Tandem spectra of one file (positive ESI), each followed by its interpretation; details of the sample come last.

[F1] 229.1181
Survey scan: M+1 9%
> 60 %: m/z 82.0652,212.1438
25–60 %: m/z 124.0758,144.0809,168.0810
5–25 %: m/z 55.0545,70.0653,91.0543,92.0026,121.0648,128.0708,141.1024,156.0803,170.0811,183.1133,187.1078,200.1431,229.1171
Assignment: Ion formula C10H17N2O4+; adduct and structure open. A better scan would help confirm this. Retention time: 4.9 min. Collision energy 53.
Peak assignments: 55.0545 C4H7+ (loss of C6H10N2O4); 70.0653 C4H8N+ (loss of C6H9NO4); 82.0652 C5H8N+ (loss of C5H9NO4); 91.0543 C7H7+ (loss of C3H10N2O4); 121.0648 C8H9O+ (loss of C2H8N2O3); 124.0758 C7H10NO+ (loss of C3H7NO3); 128.0708 C6H10NO2+ (loss of C4H7NO2); 141.1024 C7H13N2O+ (loss of C3H4O3); 170.0811 C8H12NO3+ (loss of C2H5NO); 183.1133 C9H15N2O2+ (loss of CH2O2); 187.1078 C8H15N2O3+ (loss of C2H2O); 229.1171 precursor

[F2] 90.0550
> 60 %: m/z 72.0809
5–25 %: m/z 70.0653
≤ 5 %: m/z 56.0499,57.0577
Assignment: Ion formula C3H8NO2+; adduct and structure open. Some main peaks are unassigned, so the spectrum may be mixed. The spectrum may be mixed. Retention time: 4.9 min. Collision energy 53.

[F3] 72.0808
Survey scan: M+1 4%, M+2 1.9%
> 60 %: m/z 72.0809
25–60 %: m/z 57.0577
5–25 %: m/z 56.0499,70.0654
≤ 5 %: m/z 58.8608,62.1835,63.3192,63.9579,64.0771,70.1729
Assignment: Ion formula C4H10N+; adduct and structure open. Retention time: 4.9 min. Collision energy 53.
Peak assignments: 56.0499 C3H6N+ (loss of CH4); 72.0809 precursor

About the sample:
Source: Mus musculus
Mass spectrometer: Thermo Q Exactive Orbitrap
Treatment: vehicle (saline)
Material: duodenum intestinal content
Time: 4 h after injection
This injection: sample source: Intestinal content; chromatography: HILIC; Merck SeQuant ZIC-HILIC (150 x 2.1 mm, 5 µm); treatment group: Vehicle
Study: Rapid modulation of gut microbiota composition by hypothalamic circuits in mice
